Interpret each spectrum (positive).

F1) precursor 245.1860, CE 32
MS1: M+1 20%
vs (above 50% of base peak) | 120.0810 [C8H10N+]; 70.0653 [C4H8N+]; 86.0966 [C5H12N+]
s (15-50%) | 183.9114; 113.0348 [C4H5N2O2+]; 154.0741; 200.1074; 217.9551
m (4-15%) | 213.9608; 98.0602 [C5H8NO+]; 218.8686; 172.1133; 217.1340; 131.0489 [C9H7O+]; 84.9603; 203.9389; 202.8727; 231.9699; 201.9223; 217.0383; 220.8816; 164.8973; 199.9439; 104.1075 [C5H14NO+]; 181.0202; 182.1007; 175.9870; 114.9206
Annotation: C12H25N2O3+; most likely C12H24N2O3 as [M+H]+. No structure assigned. Likely class: Carboxylic acids and derivatives. Retention 6.1 min.

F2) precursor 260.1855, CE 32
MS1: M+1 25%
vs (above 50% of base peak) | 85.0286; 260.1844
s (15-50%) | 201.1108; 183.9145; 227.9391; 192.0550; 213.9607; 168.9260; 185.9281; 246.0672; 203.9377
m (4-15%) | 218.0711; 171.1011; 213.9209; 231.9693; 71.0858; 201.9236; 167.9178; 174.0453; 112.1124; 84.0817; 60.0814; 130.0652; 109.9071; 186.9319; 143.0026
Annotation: Best ion formula, uncertain: C13H26NO4+. Retention 6.1 min.

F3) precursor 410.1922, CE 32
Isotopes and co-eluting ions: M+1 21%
vs (above 50% of base peak) | 136.0759 [C8H10NO+]; 247.1291 [C10H19N2O5+]
s (15-50%) | 201.1237 [C9H17N2O3+]; 86.0965 [C5H12N+]; 279.0975 [C13H15N2O5+]; 410.1903 [C19H28N3O7+ (precursor)]
m (4-15%) | 132.1020 [C6H14NO2+]; 119.0497 [C8H7O+]; 91.0544 [C7H7+]; 84.0810 [C5H10N+]; 147.0443 [C9H7O2+]; 70.0289 [C3H4NO+]
w (below 4%) | 262.0706
Annotation: [M+H]+ of C19H27N3O7; a weak lead is Tyr-Ile-Asp, CCC(C)C(NC(=O)C(N)Cc1ccc(O)cc1)C(=O)NC(CC(=O)O)C(=O)O or something close to it. Retention 6.1 min.

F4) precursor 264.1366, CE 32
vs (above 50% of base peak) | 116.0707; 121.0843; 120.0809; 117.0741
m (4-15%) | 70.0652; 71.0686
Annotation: By mass alone: 120.0809 C8H10N+, 116.0707 C5H10NO2+, 70.0652 C4H8N+. Often a marker: 120.0809 (phenylalanine immonium); isomers are possible. The spectrum may be mixed. Retention 6.0 min.

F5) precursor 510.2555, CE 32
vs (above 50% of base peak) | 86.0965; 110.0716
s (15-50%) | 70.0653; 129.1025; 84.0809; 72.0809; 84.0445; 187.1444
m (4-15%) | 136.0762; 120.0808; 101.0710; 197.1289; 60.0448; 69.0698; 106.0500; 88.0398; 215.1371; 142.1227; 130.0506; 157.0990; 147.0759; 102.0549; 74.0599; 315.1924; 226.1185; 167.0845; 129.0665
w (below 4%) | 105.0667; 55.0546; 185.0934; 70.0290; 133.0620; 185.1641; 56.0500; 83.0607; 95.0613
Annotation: By mass alone: 142.1227 C8H16NO+, 136.0762 C8H10NO+, 129.1025 C6H13N2O+, 120.0808 C8H10N+, 110.0716 C5H8N3+, 106.0500 C3H8NO3+, 101.0710 C4H9N2O+, 88.0398 C3H6NO2+, 86.0965 C5H12N+, 84.0809 C5H10N+, 84.0445 C4H6NO+, 72.0809 C4H10N+, 70.0653 C4H8N+, 69.0698 C5H9+, 60.0448 C2H6NO+. Often a marker: 110.0716 (histidine immonium), 86.0965 (leucine or isoleucine immonium), 84.0809 (lysine or pipecolate immonium); isomers are possible. Formula candidates: C23H36N5O8+, score 0.29. The spectrum may be mixed. Retention 6.0 min.

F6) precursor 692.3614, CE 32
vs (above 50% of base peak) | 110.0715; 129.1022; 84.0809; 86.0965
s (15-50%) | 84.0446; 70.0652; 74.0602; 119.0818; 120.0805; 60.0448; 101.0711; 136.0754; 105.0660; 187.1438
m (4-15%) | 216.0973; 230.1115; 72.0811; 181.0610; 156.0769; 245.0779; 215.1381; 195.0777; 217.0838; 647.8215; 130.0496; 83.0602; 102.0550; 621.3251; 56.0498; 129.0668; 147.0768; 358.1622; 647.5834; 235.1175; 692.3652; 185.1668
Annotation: By mass alone: 156.0769 C6H10N3O2+, 147.0768 C5H11N2O3+, 130.0496 C5H8NO3+, 129.1022 C6H13N2O+, 120.0805 C8H10N+, 119.0818 C4H11N2O2+, 110.0715 C5H8N3+, 105.0660 C3H9N2O2+, 102.0550 C4H8NO2+, 101.0711 C4H9N2O+, 86.0965 C5H12N+, 84.0809 C5H10N+, 84.0446 C4H6NO+, 83.0602 C4H7N2+, 74.0602 C3H8NO+, 72.0811 C4H10N+, 70.0652 C4H8N+, 60.0448 C2H6NO+, 56.0498 C3H6N+. Often a marker: 120.0805 (phenylalanine immonium), 110.0715 (histidine immonium), 86.0965 (leucine or isoleucine immonium); isomers are possible. The spectrum may be mixed. Retention 6.0 min.

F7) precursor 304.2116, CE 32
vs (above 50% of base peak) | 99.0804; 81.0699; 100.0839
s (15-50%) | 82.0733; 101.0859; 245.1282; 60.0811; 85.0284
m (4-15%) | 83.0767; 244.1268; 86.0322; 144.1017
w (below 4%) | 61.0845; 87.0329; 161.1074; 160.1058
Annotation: By mass alone: 99.0804 C6H11O+, 85.0284 C4H5O2+, 81.0699 C6H9+, 60.0811 C3H10N+. Often a marker: 85.0284 (the acylcarnitine marker); isomers are possible. The spectrum may be mixed. Retention 6.1 min.

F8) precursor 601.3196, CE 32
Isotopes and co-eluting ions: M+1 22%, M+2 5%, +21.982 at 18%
vs (above 50% of base peak) | 129.1023 [C6H13N2O+]; 601.3214 [C26H45N6O10+ (precursor)]
s (15-50%) | 84.0810 [C5H10N+]; 240.1360 [C13H20O4+•]
m (4-15%) | 102.0549 [C4H8NO2+]; 86.0964 [C5H12N+]; 84.0443 [C4H6NO+]; 260.1973 [C12H26N3O3+]; 70.0651 [C4H8N+]; 110.0715 [C5H8N3+]; 488.2437; 470.2223
w (below 4%) | 167.0825; 583.3088; 222.1216
Annotation: C26H45N6O10+; most likely C26H44N6O10 as [M+H]+. No structure assigned. Likely class: Polypeptides. Retention 6.0 min.

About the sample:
Organism or sample type: Homo sapiens
Mass spectrometer: Thermo Q Exactive HF-X Orbitrap
Study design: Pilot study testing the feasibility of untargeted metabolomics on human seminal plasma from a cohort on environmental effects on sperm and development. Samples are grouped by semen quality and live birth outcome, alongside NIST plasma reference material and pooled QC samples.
Sample metadata: material: seminal plasma; birth outcome: Live birth; clinical group: normal semen quality; seminal quality: NSQ
Dataset: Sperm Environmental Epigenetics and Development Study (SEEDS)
